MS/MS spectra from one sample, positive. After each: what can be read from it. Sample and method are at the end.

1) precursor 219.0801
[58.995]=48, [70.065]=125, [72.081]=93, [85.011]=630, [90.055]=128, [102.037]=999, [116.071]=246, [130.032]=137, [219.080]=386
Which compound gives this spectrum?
Tentatively CC1NC(C(=O)NC(C)C(=O)O)CS1 or a related isomer (C8H14N2O3S, [M+H]+). Likely class: Carboxylic acids and derivatives. Estimated probability 0.53. Retention time: 1.3 min.
Peaks:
- m/z 58.995 C2H3S+ (loss of C6H12N2O3)
- m/z 70.065 C4H8N+ (loss of C4H7NO3S)
- m/z 72.081 C4H10N+ (loss of C4H5NO3S)
- m/z 85.011 C4H5S+ (loss of C4H10N2O3)
- m/z 90.055 C3H8NO2+ (loss of C5H7NOS)
- m/z 102.037 C4H8NS+ (loss of C4H7NO3)
- m/z 116.071 C5H10NO2+ (loss of C3H5NOS)
- m/z 130.032 C5H8NOS+ (loss of C3H7NO2)
- m/z 219.080 C8H15N2O3S+ precursor
Possible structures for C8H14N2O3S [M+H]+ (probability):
- CC1NC(C(=O)NC(C)C(=O)O)CS1: 53%
- none of these: 47%

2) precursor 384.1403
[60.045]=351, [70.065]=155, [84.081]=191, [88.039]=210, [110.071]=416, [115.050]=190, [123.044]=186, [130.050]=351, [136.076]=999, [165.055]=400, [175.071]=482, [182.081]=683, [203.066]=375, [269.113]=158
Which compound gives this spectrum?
Tentatively Asp-Ser-Tyr, NC(CC(=O)O)C(=O)NC(CO)C(=O)NC(Cc1ccc(O)cc1)C(=O)O or a related isomer (C16H21N3O8, [M+H]+). Likely class: Polypeptides. Estimated probability 0.55. Retention time: 1.3 min.
Peaks:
- m/z 60.045 C2H6NO+
- m/z 70.065 C4H8N+
- m/z 84.081 C5H10N+
- m/z 88.039 C3H6NO2+
- m/z 110.071 C5H8N3+
- m/z 115.050 C4H7N2O2+
- m/z 123.044 C7H7O2+
- m/z 130.050 C5H8NO3+
- m/z 136.076 C8H10NO+
- m/z 165.055 C9H9O3+
- m/z 175.071 C6H11N2O4+
- m/z 182.081 C9H12NO3+
- m/z 203.066 C7H11N2O5+ (loss of C9H11NO3)
- m/z 269.113 C12H17N2O5+ (loss of C4H5NO3)
Possible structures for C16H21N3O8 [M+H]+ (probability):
- Asp-Ser-Tyr, NC(CC(=O)O)C(=O)NC(CO)C(=O)NC(Cc1ccc(O)cc1)C(=O)O: 55%
- none of these: 45%

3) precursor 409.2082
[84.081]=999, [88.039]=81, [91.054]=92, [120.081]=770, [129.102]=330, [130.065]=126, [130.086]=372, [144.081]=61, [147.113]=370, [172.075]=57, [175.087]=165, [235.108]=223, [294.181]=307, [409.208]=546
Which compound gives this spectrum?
Tentatively Asp-Phe-Lys, NCCCCC(NC(=O)C(Cc1ccccc1)NC(=O)C(N)CC(=O)O)C(=O)O or a related isomer (C19H28N4O6, [M+H]+). Likely class: Polypeptides. Estimated probability 0.67. Retention time: 1.3 min.
Peaks:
- m/z 84.081 C5H10N+
- m/z 88.039 C3H6NO2+
- m/z 91.054 C7H7+
- m/z 120.081 C8H10N+
- m/z 129.102 C6H13N2O+
- m/z 130.065 C9H8N+
- m/z 130.086 C6H12NO2+
- m/z 144.081 C10H10N+
- m/z 147.113 C6H15N2O2+
- m/z 172.075 C11H10NO+
- m/z 175.087 C10H11N2O+
- m/z 235.108 C12H15N2O3+ (loss of C7H14N2O3)
- m/z 294.181 C15H24N3O3+ (loss of C4H5NO3)
- m/z 409.208 C19H29N4O6+ precursor
Possible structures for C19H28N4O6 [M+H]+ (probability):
- Asp-Phe-Lys, NCCCCC(NC(=O)C(Cc1ccccc1)NC(=O)C(N)CC(=O)O)C(=O)O: 67%
- none of these: 33%

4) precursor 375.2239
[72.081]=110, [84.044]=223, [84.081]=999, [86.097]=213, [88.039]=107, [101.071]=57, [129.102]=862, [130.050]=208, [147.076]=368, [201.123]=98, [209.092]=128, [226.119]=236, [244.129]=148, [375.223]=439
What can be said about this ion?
Tentatively Asp-Lys-Leu, CC(C)CC(NC(=O)C(CCCCN)NC(=O)C(N)CC(=O)O)C(=O)O or a related isomer (C16H30N4O6, [M+H]+). Likely class: Polypeptides. Estimated probability 0.52. Retention time: 1.4 min.
Peaks:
- m/z 72.081 C4H10N+
- m/z 84.044 C4H6NO+
- m/z 84.081 C5H10N+
- m/z 86.097 C5H12N+
- m/z 88.039 C3H6NO2+
- m/z 101.071 C4H9N2O+
- m/z 129.102 C6H13N2O+
- m/z 130.050 C5H8NO3+
- m/z 147.076 C5H11N2O3+
- m/z 201.123 C9H17N2O3+ (loss of C7H14N2O3)
- m/z 226.119 C10H16N3O3+ (loss of C6H15NO3)
- m/z 244.129 C10H18N3O4+ (loss of C6H13NO2)
- m/z 375.223 C16H31N4O6+ precursor
Possible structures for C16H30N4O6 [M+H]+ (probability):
- Asp-Lys-Leu, CC(C)CC(NC(=O)C(CCCCN)NC(=O)C(N)CC(=O)O)C(=O)O: 10%
- Asp-Lys-Ile, CCC(C)C(NC(=O)C(CCCCN)NC(=O)C(N)CC(=O)O)C(=O)O: 5%
- none of these: 85%

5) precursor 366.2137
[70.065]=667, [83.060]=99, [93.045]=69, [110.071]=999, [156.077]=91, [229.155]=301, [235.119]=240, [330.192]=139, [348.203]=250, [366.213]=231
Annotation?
Likely formula C17H27N5O4 ([M+H]+, ion C17H28N5O4+). Estimated probability 1.00. Retention time: 1.4 min.
Peaks:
- m/z 70.065 C4H8N+
- m/z 83.060 C4H7N2+
- m/z 93.045 C5H5N2+
- m/z 110.071 C5H8N3+
- m/z 156.077 C6H10N3O2+
- m/z 229.155 C11H21N2O3+ (loss of C6H7N3O)
- m/z 235.119 C11H15N4O2+ (loss of C6H13NO2)
- m/z 330.192 C17H24N5O2+ (loss of 2 H2O)
- m/z 348.203 C17H26N5O3+ (loss of H2O)
- m/z 366.213 C17H28N5O4+ precursor
Possible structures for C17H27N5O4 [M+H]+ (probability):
- CC(C)CC(NC(=O)C1CCCN1C(=O)C(N)Cc1cnc[nH]1)C(=O)O: 28%
- CCC(C)C(NC(=O)C1CCCN1C(=O)C(N)Cc1cnc[nH]1)C(=O)O: 17%
- none of these: 55%

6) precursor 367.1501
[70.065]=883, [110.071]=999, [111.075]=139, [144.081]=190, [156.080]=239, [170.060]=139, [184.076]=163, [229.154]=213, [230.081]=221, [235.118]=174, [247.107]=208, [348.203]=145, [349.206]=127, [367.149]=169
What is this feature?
Ion formula probably C17H23N2O7+. This scan alone may not settle the call. Estimated probability 0.84. Retention time: 1.4 min.
Peaks:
- m/z 70.065 C4H8N+
- m/z 144.081 C10H10N+
- m/z 156.080 C11H10N+
- m/z 170.060 C11H8NO+ (loss of C6H15NO6)
- m/z 184.076 C12H10NO+ (loss of C5H13NO6)
- m/z 230.081 C13H12NO3+ (loss of C4H11NO4)
- m/z 235.118 C10H19O6+ (loss of C7H4N2O)
- m/z 247.107 C13H15N2O3+ (loss of C4H8O4)
- m/z 367.149 C17H23N2O7+ precursor

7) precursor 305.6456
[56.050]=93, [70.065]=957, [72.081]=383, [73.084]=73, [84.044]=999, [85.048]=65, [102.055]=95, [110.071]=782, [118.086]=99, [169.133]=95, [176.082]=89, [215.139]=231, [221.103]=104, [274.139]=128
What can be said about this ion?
Small ions: 102.055 C4H8NO2+, 84.044 C4H6NO+, 72.081 C4H10N+, 70.065 C4H8N+, 56.050 C3H6N+. Often a marker: 84.044 (glutamate or glutamine fragment), 70.065 (proline immonium); isomers are possible. Retention time: 1.4 min.

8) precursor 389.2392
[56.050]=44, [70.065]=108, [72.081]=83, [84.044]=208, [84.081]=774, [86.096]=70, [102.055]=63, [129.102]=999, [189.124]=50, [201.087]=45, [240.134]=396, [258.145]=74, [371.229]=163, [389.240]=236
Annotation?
Tentatively Glu-Lys-Leu, CC(C)CC(NC(=O)C(CCCCN)NC(=O)C(N)CCC(=O)O)C(=O)O or a related isomer (C17H32N4O6, [M+H]+). Likely class: Polypeptides. Estimated probability 0.50. Retention time: 1.4 min.
Peaks:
- m/z 56.050 C3H6N+
- m/z 70.065 C4H8N+
- m/z 72.081 C4H10N+
- m/z 84.044 C4H6NO+
- m/z 84.081 C5H10N+
- m/z 86.096 C5H12N+
- m/z 102.055 C4H8NO2+
- m/z 129.102 C6H13N2O+
- m/z 189.124 C8H17N2O3+
- m/z 201.087 C8H13N2O4+ (loss of C9H20N2O2)
- m/z 240.134 C11H18N3O3+ (loss of C6H15NO3)
- m/z 258.145 C11H20N3O4+ (loss of C6H13NO2)
- m/z 371.229 C17H31N4O5+ (loss of H2O)
- m/z 389.240 C17H33N4O6+ precursor
Possible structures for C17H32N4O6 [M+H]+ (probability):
- Glu-Lys-Leu, CC(C)CC(NC(=O)C(CCCCN)NC(=O)C(N)CCC(=O)O)C(=O)O: 15%
- Glu-Lys-Ile, CCC(C)C(NC(=O)C(CCCCN)NC(=O)C(N)CCC(=O)O)C(=O)O: 5%
- none of these: 80%

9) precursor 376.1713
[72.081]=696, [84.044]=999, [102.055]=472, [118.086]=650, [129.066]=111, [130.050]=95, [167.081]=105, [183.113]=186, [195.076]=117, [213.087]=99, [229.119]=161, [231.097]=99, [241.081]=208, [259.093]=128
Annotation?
Tentatively Glu-Glu-Val, CC(C)C(NC(=O)C(CCC(=O)O)NC(=O)C(N)CCC(=O)O)C(=O)O or a related isomer (C15H25N3O8, [M+H]+). Likely class: Polypeptides. Estimated probability 0.59. Retention time: 1.5 min.
Peaks:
- m/z 72.081 C4H10N+
- m/z 84.044 C4H6NO+
- m/z 102.055 C4H8NO2+
- m/z 118.086 C5H12NO2+
- m/z 129.066 C5H9N2O2+
- m/z 130.050 C5H8NO3+
- m/z 167.081 C8H11N2O2+
- m/z 183.113 C9H15N2O2+ (loss of C6H11NO6)
- m/z 195.076 C9H11N2O3+ (loss of C6H15NO5)
- m/z 213.087 C9H13N2O4+ (loss of C6H13NO4)
- m/z 229.119 C10H17N2O4+ (loss of C5H9NO4)
- m/z 231.097 C9H15N2O5+ (loss of C6H11NO3)
- m/z 241.081 C10H13N2O5+ (loss of C5H13NO3)
- m/z 259.093 C10H15N2O6+ (loss of C5H11NO2)
Possible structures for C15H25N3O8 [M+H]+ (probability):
- Glu-Glu-Val, CC(C)C(NC(=O)C(CCC(=O)O)NC(=O)C(N)CCC(=O)O)C(=O)O: 59%
- none of these: 41%

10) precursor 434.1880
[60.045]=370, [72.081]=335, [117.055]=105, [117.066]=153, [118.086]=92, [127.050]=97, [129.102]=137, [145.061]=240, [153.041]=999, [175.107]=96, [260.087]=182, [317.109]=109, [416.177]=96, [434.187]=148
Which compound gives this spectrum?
Likely formula C16H27N5O9 ([M+H]+, ion C16H28N5O9+). Likely class: Polypeptides. This scan alone may not settle the call. Estimated probability 0.85. Retention time: 1.5 min.
Peaks:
- m/z 60.045 C2H6NO+
- m/z 72.081 C4H10N+
- m/z 117.055 C5H9O3+
- m/z 117.066 C4H9N2O2+
- m/z 118.086 C5H12NO2+
- m/z 127.050 C5H7N2O2+
- m/z 129.102 C6H13N2O+
- m/z 145.061 C5H9N2O3+
- m/z 153.041 C5H5N4O2+
- m/z 175.107 C7H15N2O3+
- m/z 260.087 C9H14N3O6+ (loss of C7H14N2O3)
- m/z 317.109 C11H17N4O7+ (loss of C5H11NO2)
- m/z 416.177 C16H26N5O8+ (loss of H2O)
- m/z 434.187 C16H28N5O9+ precursor
Possible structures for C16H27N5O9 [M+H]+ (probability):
- CC(C)C(NC(=O)CNC(=O)C(CC(=O)O)NC(=O)CNC(=O)C(N)CO)C(=O)O (in silico): 17%
- none of these: 83%

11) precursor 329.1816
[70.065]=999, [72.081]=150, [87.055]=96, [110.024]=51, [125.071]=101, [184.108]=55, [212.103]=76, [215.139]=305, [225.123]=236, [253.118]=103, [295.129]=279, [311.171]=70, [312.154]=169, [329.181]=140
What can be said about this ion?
Likely Asn-Pro-Val, CC(C)C(NC(=O)C1CCCN1C(=O)C(N)CC(N)=O)C(=O)O or a close isomer (C14H24N4O5, [M+H]+). Estimated probability 0.71. Retention time: 1.5 min.
Peaks:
- m/z 70.065 C4H8N+
- m/z 72.081 C4H10N+
- m/z 87.055 C3H7N2O+
- m/z 110.024 C5H4NO2+
- m/z 125.071 C6H9N2O+
- m/z 184.108 C8H14N3O2+ (loss of C6H11NO3)
- m/z 212.103 C9H14N3O3+ (loss of C5H11NO2)
- m/z 215.139 C10H19N2O3+ (loss of C4H6N2O2)
- m/z 225.123 C11H17N2O3+ (loss of C3H8N2O2)
- m/z 253.118 C12H17N2O4+ (loss of C2H8N2O)
- m/z 311.171 C14H23N4O4+ (loss of H2O)
- m/z 329.181 C14H25N4O5+ precursor
Possible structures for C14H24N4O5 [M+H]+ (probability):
- Asn-Pro-Val, CC(C)C(NC(=O)C1CCCN1C(=O)C(N)CC(N)=O)C(=O)O: 71%
- none of these: 29%

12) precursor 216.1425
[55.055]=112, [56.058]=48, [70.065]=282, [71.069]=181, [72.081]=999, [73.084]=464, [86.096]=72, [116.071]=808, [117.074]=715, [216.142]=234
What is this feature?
Likely Valylproline, CC(C)C(N)C(=O)N1CCCC1C(=O)O or a close isomer (C10H18N2O3, [M+H]+). Likely class: Carboxylic acids and derivatives. What was isolated is the M+1 isotope of that ion. Estimated probability 0.71. Retention time: 1.5 min.

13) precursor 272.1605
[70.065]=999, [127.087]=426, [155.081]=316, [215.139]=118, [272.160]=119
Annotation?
Tentatively Gly-Pro-Val, CC(C)C(NC(=O)C1CCCN1C(=O)CN)C(=O)O or a related isomer (C12H21N3O4, [M+H]+). Likely class: Polypeptides. Estimated probability 0.68. Retention time: 1.6 min.
Peaks:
- m/z 70.065 C4H8N+
- m/z 127.087 C6H11N2O+ (loss of C6H11NO3)
- m/z 155.081 C7H11N2O2+ (loss of C5H11NO2)
- m/z 215.139 C10H19N2O3+ (loss of C2H3NO)
- m/z 272.160 C12H22N3O4+ precursor
Possible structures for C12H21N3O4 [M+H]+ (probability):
- Gly-Pro-Val, CC(C)C(NC(=O)C1CCCN1C(=O)CN)C(=O)O: 68%
- none of these: 32%

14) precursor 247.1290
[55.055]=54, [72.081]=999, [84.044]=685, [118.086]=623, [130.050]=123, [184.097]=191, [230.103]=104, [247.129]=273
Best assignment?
[M+H]+ of C10H18N2O5, probably gamma-glutamylvaline, CC(C)C(NC(=O)CCC(N)C(=O)O)C(=O)O. Likely class: Carboxylic acids and derivatives. Estimated probability 0.71. Retention time: 1.6 min.
Peaks:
- m/z 55.055 C4H7+ (loss of C6H12N2O5)
- m/z 72.081 C4H10N+ valine immonium
- m/z 84.044 C4H6NO+ (loss of C6H13NO4)
- m/z 118.086 C5H12NO2+ (piece *NC(C(=O)O)C(C)C)
- m/z 130.050 C5H8NO3+ (piece *C(=O)CCC(N)C(=O)O)
- m/z 184.097 C9H14NO3+ (loss of CH5NO2)
- m/z 230.103 C10H16NO5+ (loss of NH3)
- m/z 247.129 C10H19N2O5+ precursor
Possible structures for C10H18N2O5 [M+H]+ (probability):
- gamma-glutamylvaline, CC(C)C(NC(=O)CCC(N)C(=O)O)C(=O)O: 71%
- 2-amino-5-[[(1S)-1-carboxybutyl]amino]-5-oxopentanoic acid, CCCC(NC(=O)CCC(N)C(=O)O)C(=O)O: 4%
- none of these: 25%

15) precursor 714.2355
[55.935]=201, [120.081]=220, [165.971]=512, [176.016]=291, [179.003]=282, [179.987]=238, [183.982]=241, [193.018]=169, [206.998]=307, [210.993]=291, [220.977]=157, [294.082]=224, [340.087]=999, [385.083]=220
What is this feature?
Small ions: 120.081 C8H10N+. Often a marker: 120.081 (phenylalanine immonium); isomers are possible. Retention time: 1.7 min.

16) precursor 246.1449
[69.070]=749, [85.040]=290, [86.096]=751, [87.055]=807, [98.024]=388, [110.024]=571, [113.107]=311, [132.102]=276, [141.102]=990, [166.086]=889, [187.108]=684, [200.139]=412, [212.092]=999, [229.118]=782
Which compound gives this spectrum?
Likely formula C10H19N3O4 ([M+H]+, ion C10H20N3O4+). Likely class: Carboxylic acids and derivatives. Estimated probability 1.00. Retention time: 1.7 min.
Peaks:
- m/z 69.070 C5H9+ (loss of C5H11N3O4)
- m/z 85.040 C3H5N2O+ (loss of C7H15NO3)
- m/z 86.096 C5H12N+ (loss of C5H8N2O4)
- m/z 87.055 C3H7N2O+ (loss of C7H13NO3)
- m/z 98.024 C4H4NO2+ (loss of C6H16N2O2)
- m/z 110.024 C5H4NO2+ (loss of C5H16N2O2)
- m/z 113.107 C6H13N2+ (loss of C4H7NO4)
- m/z 132.102 C6H14NO2+ (loss of C4H6N2O2)
- m/z 141.102 C7H13N2O+ (loss of C3H7NO3)
- m/z 166.086 C9H12NO2+ (loss of CH8N2O2)
- m/z 187.108 C8H15N2O3+ (loss of C2H5NO)
- m/z 200.139 C9H18N3O2+ (loss of CH2O2)
- m/z 229.118 C10H17N2O4+ (loss of NH3)
Possible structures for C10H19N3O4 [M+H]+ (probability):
- Asparaginyl-Isoleucine, CCC(C)C(NC(=O)C(N)CC(N)=O)C(=O)O: 18%
- Asn-Leu, CC(C)CC(NC(=O)C(N)CC(N)=O)C(=O)O: 4%
- none of these: 78%

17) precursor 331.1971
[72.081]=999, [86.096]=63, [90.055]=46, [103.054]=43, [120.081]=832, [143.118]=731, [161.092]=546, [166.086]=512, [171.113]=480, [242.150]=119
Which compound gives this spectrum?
Ion formula probably C14H27N4O5+. Estimated probability 0.54. Retention time: 1.7 min.
Peaks:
- m/z 72.081 C4H10N+
- m/z 86.096 C5H12N+
- m/z 90.055 C3H8NO2+
- m/z 103.054 C8H7+
- m/z 120.081 C8H10N+
- m/z 143.118 C7H15N2O+ (loss of C7H12N2O4)
- m/z 161.092 C6H13N2O3+ (loss of C8H14N2O2)
- m/z 166.086 C9H12NO2+ (loss of C5H15N3O3)
- m/z 171.113 C8H15N2O2+ (loss of C6H12N2O3)
- m/z 242.150 C11H20N3O3+ (loss of C3H7NO2)

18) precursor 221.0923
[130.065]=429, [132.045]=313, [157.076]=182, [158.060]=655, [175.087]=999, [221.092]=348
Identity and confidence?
[M+H]+ of C11H12N2O3; best candidate, uncertain: Oxindolylalanine, NC(CC1C(=O)Nc2ccccc21)C(=O)O. Likely class: Indoles and derivatives. Estimated probability 0.64. Retention time: 1.7 min.
Peaks:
- m/z 130.065 C9H8N+ (loss of C2H5NO3)
- m/z 132.045 C8H6NO+ (loss of C3H7NO2)
- m/z 157.076 C10H9N2+ (loss of CH2O2 + H2O)
- m/z 158.060 C10H8NO+ (loss of CH5NO2)
- m/z 175.087 C10H11N2O+ (loss of CH2O2)
- m/z 221.092 C11H13N2O3+ precursor
Possible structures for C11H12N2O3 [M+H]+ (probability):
- Oxindolylalanine, NC(CC1C(=O)Nc2ccccc21)C(=O)O: 64%
- O=C(O)C1CC2c3ccccc3NOC2N1: 4%
- 2-(3-amino-2-oxo-3,4-dihydro-1H-quinolin-4-yl)acetic acid, NC1C(=O)Nc2ccccc2C1CC(=O)O: 4%
- O=C(O)C1CC2(O)c3ccccc3NC2N1: 3%
- none of these: 25%

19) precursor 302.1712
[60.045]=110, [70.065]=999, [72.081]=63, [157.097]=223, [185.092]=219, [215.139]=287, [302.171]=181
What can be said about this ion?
Likely Ser-Pro-Val, CC(C)C(NC(=O)C1CCCN1C(=O)C(N)CO)C(=O)O or a close isomer (C13H23N3O5, [M+H]+). Likely class: Carboxylic acids and derivatives. Estimated probability 0.73. Retention time: 1.7 min.
Peaks:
- m/z 60.045 C2H6NO+
- m/z 70.065 C4H8N+
- m/z 72.081 C4H10N+
- m/z 157.097 C7H13N2O2+ (loss of C6H11NO3)
- m/z 185.092 C8H13N2O3+ (loss of C5H11NO2)
- m/z 215.139 C10H19N2O3+ (loss of C3H5NO2)
- m/z 302.171 C13H24N3O5+ precursor
Possible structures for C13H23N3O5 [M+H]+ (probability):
- Ser-Pro-Val, CC(C)C(NC(=O)C1CCCN1C(=O)C(N)CO)C(=O)O: 73%
- none of these: 27%

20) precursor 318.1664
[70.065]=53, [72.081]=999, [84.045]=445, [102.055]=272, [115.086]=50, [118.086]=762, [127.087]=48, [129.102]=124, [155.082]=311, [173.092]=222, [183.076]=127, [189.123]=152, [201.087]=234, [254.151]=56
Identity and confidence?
Tentatively Glu-Ala-Val, CC(NC(=O)C(N)CCC(=O)O)C(=O)NC(C(=O)O)C(C)C or a related isomer (C13H23N3O6, [M+H]+). Estimated probability 0.54. Retention time: 1.7 min.
Peaks:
- m/z 70.065 C4H8N+
- m/z 72.081 C4H10N+
- m/z 84.045 C4H6NO+
- m/z 102.055 C4H8NO2+
- m/z 115.086 C5H11N2O+
- m/z 118.086 C5H12NO2+
- m/z 127.087 C6H11N2O+ (loss of C7H13NO5)
- m/z 129.102 C6H13N2O+ (loss of C7H11NO5)
- m/z 155.082 C7H11N2O2+ (loss of C6H13NO4)
- m/z 173.092 C7H13N2O3+ (loss of C6H11NO3)
- m/z 183.076 C8H11N2O3+ (loss of C5H13NO3)
- m/z 189.123 C8H17N2O3+ (loss of C5H7NO3)
- m/z 201.087 C8H13N2O4+ (loss of C5H11NO2)
- m/z 254.151 C12H20N3O3+ (loss of CH2O2 + H2O)
Possible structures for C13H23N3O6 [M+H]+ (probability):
- Glu-Ala-Val, CC(NC(=O)C(N)CCC(=O)O)C(=O)NC(C(=O)O)C(C)C: 54%
- none of these: 46%

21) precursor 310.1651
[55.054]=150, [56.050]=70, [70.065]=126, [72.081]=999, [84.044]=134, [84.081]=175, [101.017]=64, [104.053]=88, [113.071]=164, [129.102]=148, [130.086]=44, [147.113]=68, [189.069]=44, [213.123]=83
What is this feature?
Small ions: 147.113 C6H15N2O2+, 129.102 C6H13N2O+, 113.071 C5H9N2O+, 84.081 C5H10N+, 84.044 C4H6NO+, 72.081 C4H10N+, 70.065 C4H8N+, 56.050 C3H6N+, 55.054 C4H7+. Often a marker: 84.081 (lysine or pipecolate immonium); isomers are possible. Retention time: 1.7 min.

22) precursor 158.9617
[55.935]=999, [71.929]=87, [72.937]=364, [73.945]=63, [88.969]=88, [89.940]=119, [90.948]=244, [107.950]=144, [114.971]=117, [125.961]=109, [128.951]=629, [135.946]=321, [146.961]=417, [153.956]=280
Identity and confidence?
Likely inorganic or metal-containing ion. Estimated probability 0.80. Retention time: 1.8 min.

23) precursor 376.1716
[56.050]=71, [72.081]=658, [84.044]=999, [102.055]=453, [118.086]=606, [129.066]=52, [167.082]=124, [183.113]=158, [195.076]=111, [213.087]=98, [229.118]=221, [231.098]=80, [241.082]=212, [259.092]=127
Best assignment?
Tentatively Glu-Glu-Val, CC(C)C(NC(=O)C(CCC(=O)O)NC(=O)C(N)CCC(=O)O)C(=O)O or a related isomer (C15H25N3O8, [M+H]+). Likely class: Polypeptides. Estimated probability 0.59. Retention time: 1.8 min.
Peaks:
- m/z 56.050 C3H6N+
- m/z 72.081 C4H10N+
- m/z 84.044 C4H6NO+
- m/z 102.055 C4H8NO2+
- m/z 118.086 C5H12NO2+
- m/z 129.066 C5H9N2O2+
- m/z 167.082 C8H11N2O2+
- m/z 183.113 C9H15N2O2+ (loss of C6H11NO6)
- m/z 195.076 C9H11N2O3+ (loss of C6H15NO5)
- m/z 213.087 C9H13N2O4+ (loss of C6H13NO4)
- m/z 229.118 C10H17N2O4+ (loss of C5H9NO4)
- m/z 231.098 C9H15N2O5+ (loss of C6H11NO3)
- m/z 241.082 C10H13N2O5+ (loss of C5H13NO3)
- m/z 259.092 C10H15N2O6+ (loss of C5H11NO2)
Possible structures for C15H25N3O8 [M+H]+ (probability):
- Glu-Glu-Val, CC(C)C(NC(=O)C(CCC(=O)O)NC(=O)C(N)CCC(=O)O)C(=O)O: 59%
- none of these: 41%

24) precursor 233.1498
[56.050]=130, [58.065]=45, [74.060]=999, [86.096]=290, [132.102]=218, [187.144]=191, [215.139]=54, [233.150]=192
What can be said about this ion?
Likely formula C10H20N2O4 ([M+H]+, ion C10H21N2O4+). Likely class: Carboxylic acids and derivatives. Estimated probability 0.99. Retention time: 1.9 min.
Peaks:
- m/z 56.050 C3H6N+ (loss of C7H15NO4)
- m/z 58.065 C3H8N+ (loss of C7H13NO4)
- m/z 74.060 C3H8NO+ (loss of C7H13NO3)
- m/z 86.096 C5H12N+ (loss of C5H9NO4)
- m/z 132.102 C6H14NO2+ (loss of C4H7NO2)
- m/z 187.144 C9H19N2O2+ (loss of CH2O2)
- m/z 215.139 C10H19N2O3+ (loss of H2O)
- m/z 233.150 C10H21N2O4+ precursor
Possible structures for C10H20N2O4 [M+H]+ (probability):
- Threonylleucine, CC(C)CC(NC(=O)C(N)C(C)O)C(=O)O: 30%
- Thr-Ile, CCC(C)C(NC(=O)C(N)C(C)O)C(=O)O: 10%
- none of these: 60%

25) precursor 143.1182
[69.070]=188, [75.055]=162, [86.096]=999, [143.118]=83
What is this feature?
Likely formula C7H14N2O ([M+H]+, ion C7H15N2O+). Likely class: Carboxylic acids and derivatives. Estimated probability 0.86. Retention time: 1.9 min.
Peaks:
- m/z 69.070 C5H9+ (loss of C2H6N2O)
- m/z 75.055 C2H7N2O+ (loss of C5H8)
- m/z 86.096 C5H12N+ (loss of C2H3NO)
- m/z 143.118 C7H15N2O+ precursor

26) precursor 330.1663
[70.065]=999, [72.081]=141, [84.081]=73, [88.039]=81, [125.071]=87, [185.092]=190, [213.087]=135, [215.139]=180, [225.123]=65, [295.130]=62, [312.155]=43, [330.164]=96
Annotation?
Tentatively Asp-Pro-Val, CC(C)C(NC(=O)C1CCCN1C(=O)C(N)CC(=O)O)C(=O)O or a related isomer (C14H23N3O6, [M+H]+). Likely class: Carboxylic acids and derivatives. Estimated probability 0.68. Retention time: 2.0 min.
Peaks:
- m/z 70.065 C4H8N+
- m/z 72.081 C4H10N+
- m/z 84.081 C5H10N+
- m/z 88.039 C3H6NO2+
- m/z 125.071 C6H9N2O+
- m/z 185.092 C8H13N2O3+ (loss of C6H11NO3)
- m/z 213.087 C9H13N2O4+ (loss of C5H11NO2)
- m/z 215.139 C10H19N2O3+ (loss of C4H5NO3)
- m/z 225.123 C11H17N2O3+ (loss of C3H7NO3)
- m/z 295.130 C14H19N2O5+ (loss of H2O + NH3)
- m/z 312.155 C14H22N3O5+ (loss of H2O)
- m/z 330.164 C14H24N3O6+ precursor
Possible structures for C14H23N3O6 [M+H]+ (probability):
- Asp-Pro-Val, CC(C)C(NC(=O)C1CCCN1C(=O)C(N)CC(=O)O)C(=O)O: 68%
- none of these: 32%

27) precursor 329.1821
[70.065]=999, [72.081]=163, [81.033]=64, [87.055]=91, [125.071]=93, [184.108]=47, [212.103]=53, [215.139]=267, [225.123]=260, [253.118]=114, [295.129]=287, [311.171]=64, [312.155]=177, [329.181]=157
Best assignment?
Likely Asn-Pro-Val, CC(C)C(NC(=O)C1CCCN1C(=O)C(N)CC(N)=O)C(=O)O or a close isomer (C14H24N4O5, [M+H]+). Estimated probability 0.71. Retention time: 2.0 min.
Peaks:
- m/z 70.065 C4H8N+
- m/z 72.081 C4H10N+
- m/z 81.033 C5H5O+
- m/z 87.055 C3H7N2O+
- m/z 125.071 C6H9N2O+
- m/z 184.108 C8H14N3O2+ (loss of C6H11NO3)
- m/z 212.103 C9H14N3O3+ (loss of C5H11NO2)
- m/z 215.139 C10H19N2O3+ (loss of C4H6N2O2)
- m/z 225.123 C11H17N2O3+ (loss of C3H8N2O2)
- m/z 253.118 C12H17N2O4+ (loss of C2H8N2O)
- m/z 311.171 C14H23N4O4+ (loss of H2O)
- m/z 312.155 C14H22N3O5+ (loss of NH3)
- m/z 329.181 C14H25N4O5+ precursor
Possible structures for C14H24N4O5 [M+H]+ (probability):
- Asn-Pro-Val, CC(C)C(NC(=O)C1CCCN1C(=O)C(N)CC(N)=O)C(=O)O: 71%
- none of these: 29%

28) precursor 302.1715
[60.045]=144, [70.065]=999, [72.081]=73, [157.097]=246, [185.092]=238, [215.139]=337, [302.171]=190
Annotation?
Likely Ser-Pro-Val, CC(C)C(NC(=O)C1CCCN1C(=O)C(N)CO)C(=O)O or a close isomer (C13H23N3O5, [M+H]+). Likely class: Carboxylic acids and derivatives. Estimated probability 0.73. Retention time: 2.0 min.
Peaks:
- m/z 60.045 C2H6NO+
- m/z 70.065 C4H8N+
- m/z 72.081 C4H10N+
- m/z 157.097 C7H13N2O2+ (loss of C6H11NO3)
- m/z 185.092 C8H13N2O3+ (loss of C5H11NO2)
- m/z 215.139 C10H19N2O3+ (loss of C3H5NO2)
- m/z 302.171 C13H24N3O5+ precursor
Possible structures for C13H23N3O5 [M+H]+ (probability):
- Ser-Pro-Val, CC(C)C(NC(=O)C1CCCN1C(=O)C(N)CO)C(=O)O: 73%
- none of these: 27%

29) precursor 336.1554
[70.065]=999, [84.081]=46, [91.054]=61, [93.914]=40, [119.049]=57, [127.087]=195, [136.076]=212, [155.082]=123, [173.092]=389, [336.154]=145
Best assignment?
Likely Tyr-Pro-Gly, NC(Cc1ccc(O)cc1)C(=O)N1CCCC1C(=O)NCC(=O)O or a close isomer (C16H21N3O5, [M+H]+). Likely class: Carboxylic acids and derivatives. Estimated probability 0.72. Retention time: 2.0 min.
Peaks:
- m/z 70.065 C4H8N+
- m/z 84.081 C5H10N+
- m/z 91.054 C7H7+
- m/z 119.049 C8H7O+
- m/z 127.087 C6H11N2O+
- m/z 136.076 C8H10NO+
- m/z 155.082 C7H11N2O2+ (loss of C9H11NO3)
- m/z 173.092 C7H13N2O3+ (loss of C9H9NO2)
- m/z 336.154 C16H22N3O5+ precursor
Possible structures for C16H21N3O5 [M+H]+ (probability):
- Tyr-Pro-Gly, NC(Cc1ccc(O)cc1)C(=O)N1CCCC1C(=O)NCC(=O)O: 72%
- none of these: 28%

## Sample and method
Source: Homo sapiens
Mass spectrometer: Q Exactive
Clinical group: cystic fibrosis
Treatment: before Trikafta
Project: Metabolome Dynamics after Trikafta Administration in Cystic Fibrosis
